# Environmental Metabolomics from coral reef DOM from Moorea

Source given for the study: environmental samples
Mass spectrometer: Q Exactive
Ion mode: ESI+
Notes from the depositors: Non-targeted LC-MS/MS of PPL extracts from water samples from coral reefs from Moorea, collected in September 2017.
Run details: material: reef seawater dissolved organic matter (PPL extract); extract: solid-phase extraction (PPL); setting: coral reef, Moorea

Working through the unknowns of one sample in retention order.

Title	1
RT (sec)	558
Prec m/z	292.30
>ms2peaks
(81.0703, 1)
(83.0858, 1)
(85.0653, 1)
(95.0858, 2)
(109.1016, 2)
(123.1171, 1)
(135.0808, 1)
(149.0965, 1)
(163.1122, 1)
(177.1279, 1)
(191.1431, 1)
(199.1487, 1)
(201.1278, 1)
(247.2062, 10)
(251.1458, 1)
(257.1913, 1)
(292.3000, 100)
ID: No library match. No formula scored well. By mass alone: 123.1171 C9H15+, 109.1016 C8H13+, 95.0858 C7H11+, 85.0653 C5H9O+, 83.0858 C6H11+, 81.0703 C6H9+.

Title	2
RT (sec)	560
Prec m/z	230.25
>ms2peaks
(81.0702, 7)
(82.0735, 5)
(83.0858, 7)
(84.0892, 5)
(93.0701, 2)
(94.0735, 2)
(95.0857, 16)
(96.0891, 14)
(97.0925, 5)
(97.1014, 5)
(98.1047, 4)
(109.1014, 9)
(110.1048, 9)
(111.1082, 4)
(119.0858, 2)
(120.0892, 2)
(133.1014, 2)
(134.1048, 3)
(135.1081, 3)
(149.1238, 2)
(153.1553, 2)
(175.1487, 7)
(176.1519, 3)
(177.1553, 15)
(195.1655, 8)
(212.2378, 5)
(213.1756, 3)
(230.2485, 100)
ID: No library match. No formula scored well.

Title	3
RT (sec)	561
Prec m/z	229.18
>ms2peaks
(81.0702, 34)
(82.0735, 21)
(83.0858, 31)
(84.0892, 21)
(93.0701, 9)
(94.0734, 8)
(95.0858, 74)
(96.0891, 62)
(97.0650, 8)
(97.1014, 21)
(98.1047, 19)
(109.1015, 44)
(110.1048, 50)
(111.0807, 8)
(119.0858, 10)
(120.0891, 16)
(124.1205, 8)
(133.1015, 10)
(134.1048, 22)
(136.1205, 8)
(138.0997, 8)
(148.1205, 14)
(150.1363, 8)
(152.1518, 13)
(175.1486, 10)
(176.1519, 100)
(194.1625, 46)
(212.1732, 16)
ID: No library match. No formula scored well. By mass alone: 111.0807 C7H11O+, 109.1015 C8H13+, 97.1014 C7H13+, 97.0650 C6H9O+, 95.0858 C7H11+, 83.0858 C6H11+, 81.0702 C6H9+.

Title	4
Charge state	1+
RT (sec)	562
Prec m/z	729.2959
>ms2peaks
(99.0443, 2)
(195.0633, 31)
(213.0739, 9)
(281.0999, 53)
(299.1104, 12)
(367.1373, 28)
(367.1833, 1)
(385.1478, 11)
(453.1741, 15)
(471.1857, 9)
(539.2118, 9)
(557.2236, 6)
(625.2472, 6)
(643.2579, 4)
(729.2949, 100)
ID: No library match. No formula scored well.

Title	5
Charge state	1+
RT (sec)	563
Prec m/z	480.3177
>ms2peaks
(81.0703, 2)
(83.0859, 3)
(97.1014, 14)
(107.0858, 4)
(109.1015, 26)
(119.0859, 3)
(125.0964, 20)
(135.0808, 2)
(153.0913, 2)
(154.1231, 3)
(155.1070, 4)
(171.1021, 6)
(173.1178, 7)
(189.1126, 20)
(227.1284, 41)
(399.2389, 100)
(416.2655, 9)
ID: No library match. No formula scored well. By mass alone: 173.1178 C9H17O3+, 171.1021 C9H15O3+, 125.0964 C8H13O+, 109.1015 C8H13+, 97.1014 C7H13+.

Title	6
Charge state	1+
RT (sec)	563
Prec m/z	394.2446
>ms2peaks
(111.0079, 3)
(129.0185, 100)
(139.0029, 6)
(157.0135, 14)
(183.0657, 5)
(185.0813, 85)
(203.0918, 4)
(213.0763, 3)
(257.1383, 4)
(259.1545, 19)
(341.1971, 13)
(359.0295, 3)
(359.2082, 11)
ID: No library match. No formula scored well. By mass alone: 157.0135 C6H5O5+, 129.0185 C5H5O4+.

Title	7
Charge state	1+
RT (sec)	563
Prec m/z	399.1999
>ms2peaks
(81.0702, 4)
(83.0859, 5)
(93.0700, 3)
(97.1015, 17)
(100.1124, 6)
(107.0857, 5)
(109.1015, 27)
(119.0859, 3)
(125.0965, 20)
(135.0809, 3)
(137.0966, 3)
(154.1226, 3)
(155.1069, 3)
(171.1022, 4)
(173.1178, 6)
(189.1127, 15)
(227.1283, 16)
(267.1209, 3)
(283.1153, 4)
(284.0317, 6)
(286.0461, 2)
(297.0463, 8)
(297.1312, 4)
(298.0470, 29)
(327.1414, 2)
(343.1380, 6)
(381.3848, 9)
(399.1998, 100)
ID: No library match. No formula scored well. By mass alone: 173.1178 C9H17O3+, 171.1022 C9H15O3+, 155.1069 C9H15O2+, 137.0966 C9H13O+, 135.0809 C9H11O+, 125.0965 C8H13O+, 119.0859 C9H11+, 109.1015 C8H13+, 107.0857 C8H11+, 100.1124 C6H14N+, 97.1015 C7H13+, 93.0700 C7H9+, 83.0859 C6H11+, 81.0702 C6H9+.

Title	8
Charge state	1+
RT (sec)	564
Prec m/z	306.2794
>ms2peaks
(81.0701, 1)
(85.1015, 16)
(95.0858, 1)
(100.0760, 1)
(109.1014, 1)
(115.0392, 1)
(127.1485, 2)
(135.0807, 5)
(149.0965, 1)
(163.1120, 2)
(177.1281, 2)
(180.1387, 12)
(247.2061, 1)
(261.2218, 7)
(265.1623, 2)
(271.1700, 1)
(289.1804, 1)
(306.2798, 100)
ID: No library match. No formula scored well. By mass alone: 163.1120 C11H15O+, 149.0965 C10H13O+, 135.0807 C9H11O+, 127.1485 C9H19+, 95.0858 C7H11+, 85.1015 C6H13+.

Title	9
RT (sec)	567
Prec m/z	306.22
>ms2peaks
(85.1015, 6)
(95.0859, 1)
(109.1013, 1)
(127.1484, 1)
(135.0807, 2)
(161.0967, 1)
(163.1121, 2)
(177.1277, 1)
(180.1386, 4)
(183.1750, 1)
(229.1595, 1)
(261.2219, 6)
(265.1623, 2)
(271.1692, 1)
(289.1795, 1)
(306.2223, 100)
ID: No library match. No formula scored well. By mass alone: 127.1484 C9H19+, 109.1013 C8H13+, 95.0859 C7H11+, 85.1015 C6H13+.

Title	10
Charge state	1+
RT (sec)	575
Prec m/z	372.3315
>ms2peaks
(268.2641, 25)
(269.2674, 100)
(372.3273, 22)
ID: Ion formula probably C21H43N2O3+. What was isolated is the M+1 isotope of that ion.

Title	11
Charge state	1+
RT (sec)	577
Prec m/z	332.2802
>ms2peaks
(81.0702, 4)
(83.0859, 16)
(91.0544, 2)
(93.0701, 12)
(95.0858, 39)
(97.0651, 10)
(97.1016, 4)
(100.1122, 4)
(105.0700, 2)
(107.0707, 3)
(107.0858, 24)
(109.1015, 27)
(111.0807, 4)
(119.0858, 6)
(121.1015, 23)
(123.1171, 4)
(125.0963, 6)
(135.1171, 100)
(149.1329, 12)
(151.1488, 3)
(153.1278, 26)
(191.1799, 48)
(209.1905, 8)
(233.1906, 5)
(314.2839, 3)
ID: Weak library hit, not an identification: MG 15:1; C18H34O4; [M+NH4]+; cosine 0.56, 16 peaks. No formula scored well. By mass alone: 125.0963 C8H13O+, 121.1015 C9H13+, 119.0858 C9H11+, 109.1015 C8H13+, 107.0858 C8H11+, 97.0651 C6H9O+, 95.0858 C7H11+, 93.0701 C7H9+, 83.0859 C6H11+.

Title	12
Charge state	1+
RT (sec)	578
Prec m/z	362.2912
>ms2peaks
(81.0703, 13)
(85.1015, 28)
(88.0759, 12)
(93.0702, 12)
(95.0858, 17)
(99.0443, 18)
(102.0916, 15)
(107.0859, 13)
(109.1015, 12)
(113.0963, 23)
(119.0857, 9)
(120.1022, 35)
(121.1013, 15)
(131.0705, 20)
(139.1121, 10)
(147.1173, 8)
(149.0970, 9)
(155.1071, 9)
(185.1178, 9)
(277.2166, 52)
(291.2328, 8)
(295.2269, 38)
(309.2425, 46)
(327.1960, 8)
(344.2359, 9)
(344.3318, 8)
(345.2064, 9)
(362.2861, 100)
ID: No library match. No formula scored well. By mass alone: 155.1071 C9H15O2+, 149.0970 C10H13O+, 147.1173 C11H15+, 139.1121 C9H15O+, 131.0705 C6H11O3+, 121.1013 C9H13+, 120.1022 C5H14NO2+, 119.0857 C9H11+, 113.0963 C7H13O+, 109.1015 C8H13+, 107.0859 C8H11+, 102.0916 C5H12NO+, 99.0443 C5H7O2+, 95.0858 C7H11+, 93.0702 C7H9+, 88.0759 C4H10NO+, 85.1015 C6H13+, 81.0703 C6H9+.

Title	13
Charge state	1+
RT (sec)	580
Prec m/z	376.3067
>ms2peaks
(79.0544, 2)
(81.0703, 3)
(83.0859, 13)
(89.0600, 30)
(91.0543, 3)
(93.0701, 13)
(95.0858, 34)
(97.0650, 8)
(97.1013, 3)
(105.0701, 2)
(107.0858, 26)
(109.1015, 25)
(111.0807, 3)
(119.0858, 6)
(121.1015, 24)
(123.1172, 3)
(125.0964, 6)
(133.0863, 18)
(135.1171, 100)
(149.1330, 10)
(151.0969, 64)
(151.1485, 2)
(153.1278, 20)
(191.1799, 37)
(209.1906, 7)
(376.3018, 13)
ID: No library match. No formula scored well. By mass alone: 153.1278 C10H17O+, 151.0969 C6H15O4+, 149.1330 C11H17+, 135.1171 C10H15+, 133.0863 C6H13O3+, 125.0964 C8H13O+, 121.1015 C9H13+, 119.0858 C9H11+, 109.1015 C8H13+, 107.0858 C8H11+, 97.0650 C6H9O+, 95.0858 C7H11+, 93.0701 C7H9+, 89.0600 C4H9O2+, 83.0859 C6H11+. Often a marker: 133.0863 (polyethylene glycol unit), 89.0600 (polyethylene glycol unit); isomers are possible.

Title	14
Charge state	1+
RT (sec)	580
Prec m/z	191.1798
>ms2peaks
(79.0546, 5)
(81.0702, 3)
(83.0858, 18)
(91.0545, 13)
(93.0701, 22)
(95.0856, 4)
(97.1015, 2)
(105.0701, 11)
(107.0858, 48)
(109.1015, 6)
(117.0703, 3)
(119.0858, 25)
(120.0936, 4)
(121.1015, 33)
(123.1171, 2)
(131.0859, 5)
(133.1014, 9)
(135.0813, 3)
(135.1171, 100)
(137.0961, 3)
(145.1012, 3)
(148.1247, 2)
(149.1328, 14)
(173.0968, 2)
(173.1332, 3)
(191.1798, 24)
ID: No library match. No formula scored well. By mass alone: 149.1328 C11H17+, 135.1171 C10H15+, 133.1014 C10H13+, 121.1015 C9H13+, 119.0858 C9H11+, 109.1015 C8H13+, 107.0858 C8H11+, 105.0701 C8H9+, 93.0701 C7H9+, 91.0545 C7H7+, 83.0858 C6H11+.

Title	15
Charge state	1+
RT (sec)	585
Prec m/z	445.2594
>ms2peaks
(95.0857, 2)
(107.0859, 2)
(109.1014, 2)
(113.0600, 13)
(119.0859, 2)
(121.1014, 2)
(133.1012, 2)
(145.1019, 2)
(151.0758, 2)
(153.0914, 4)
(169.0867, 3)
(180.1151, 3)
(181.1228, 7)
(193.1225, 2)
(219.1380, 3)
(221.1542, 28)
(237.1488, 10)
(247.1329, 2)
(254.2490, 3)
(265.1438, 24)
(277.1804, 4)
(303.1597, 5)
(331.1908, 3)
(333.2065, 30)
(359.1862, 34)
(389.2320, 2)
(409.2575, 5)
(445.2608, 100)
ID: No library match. No formula scored well. By mass alone: 169.0867 C9H13O3+, 151.0758 C9H11O2+, 119.0859 C9H11+, 113.0600 C6H9O2+, 107.0859 C8H11+, 95.0857 C7H11+.

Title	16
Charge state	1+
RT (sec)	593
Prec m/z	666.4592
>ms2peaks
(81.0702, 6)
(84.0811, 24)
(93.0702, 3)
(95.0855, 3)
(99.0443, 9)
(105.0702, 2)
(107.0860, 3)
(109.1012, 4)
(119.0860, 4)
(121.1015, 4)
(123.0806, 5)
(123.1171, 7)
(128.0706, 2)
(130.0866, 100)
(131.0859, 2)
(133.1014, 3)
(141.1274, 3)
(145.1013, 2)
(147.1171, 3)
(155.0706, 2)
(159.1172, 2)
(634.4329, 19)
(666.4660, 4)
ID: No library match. No formula scored well. By mass alone: 130.0866 C6H12NO2+, 123.1171 C9H15+, 99.0443 C5H7O2+, 84.0811 C5H10N+, 81.0702 C6H9+. Often a marker: 84.0811 (lysine or pipecolate immonium); isomers are possible.

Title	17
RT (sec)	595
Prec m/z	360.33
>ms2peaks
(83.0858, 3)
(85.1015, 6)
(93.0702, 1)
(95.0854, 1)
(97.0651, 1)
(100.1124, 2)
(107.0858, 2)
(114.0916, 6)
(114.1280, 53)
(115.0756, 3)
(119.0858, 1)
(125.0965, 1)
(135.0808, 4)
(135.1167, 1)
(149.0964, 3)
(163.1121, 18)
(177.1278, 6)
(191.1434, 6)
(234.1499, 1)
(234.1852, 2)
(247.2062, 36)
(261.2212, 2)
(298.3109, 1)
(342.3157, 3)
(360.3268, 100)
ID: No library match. No formula scored well. By mass alone: 149.0964 C10H13O+, 135.0808 C9H11O+, 115.0756 C6H11O2+, 114.1280 C7H16N+, 114.0916 C6H12NO+, 85.1015 C6H13+.

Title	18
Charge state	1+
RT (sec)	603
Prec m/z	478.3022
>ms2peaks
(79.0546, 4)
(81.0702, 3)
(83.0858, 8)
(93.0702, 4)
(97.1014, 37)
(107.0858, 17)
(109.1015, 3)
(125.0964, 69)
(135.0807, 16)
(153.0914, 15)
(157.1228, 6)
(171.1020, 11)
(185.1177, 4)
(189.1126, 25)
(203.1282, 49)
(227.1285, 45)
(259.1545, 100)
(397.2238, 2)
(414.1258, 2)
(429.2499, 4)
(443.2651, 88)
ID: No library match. No formula scored well. By mass alone: 171.1020 C9H15O3+, 157.1228 C9H17O2+, 135.0807 C9H11O+, 125.0964 C8H13O+, 107.0858 C8H11+, 97.1014 C7H13+, 83.0858 C6H11+.

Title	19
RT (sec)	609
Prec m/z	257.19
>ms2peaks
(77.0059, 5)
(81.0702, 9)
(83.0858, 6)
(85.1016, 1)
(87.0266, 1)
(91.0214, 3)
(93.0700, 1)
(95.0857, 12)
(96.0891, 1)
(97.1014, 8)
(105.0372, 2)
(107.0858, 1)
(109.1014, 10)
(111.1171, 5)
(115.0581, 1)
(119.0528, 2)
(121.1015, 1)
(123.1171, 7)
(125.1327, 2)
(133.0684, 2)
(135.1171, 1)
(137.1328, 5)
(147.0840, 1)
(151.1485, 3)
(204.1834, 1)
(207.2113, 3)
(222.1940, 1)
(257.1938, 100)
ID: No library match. No formula scored well. By mass alone: 151.1485 C11H19+, 137.1328 C10H17+, 135.1171 C10H15+, 125.1327 C9H17+, 123.1171 C9H15+, 121.1015 C9H13+, 111.1171 C8H15+, 109.1014 C8H13+, 107.0858 C8H11+, 97.1014 C7H13+, 95.0857 C7H11+, 93.0700 C7H9+, 85.1016 C6H13+, 83.0858 C6H11+, 81.0702 C6H9+.
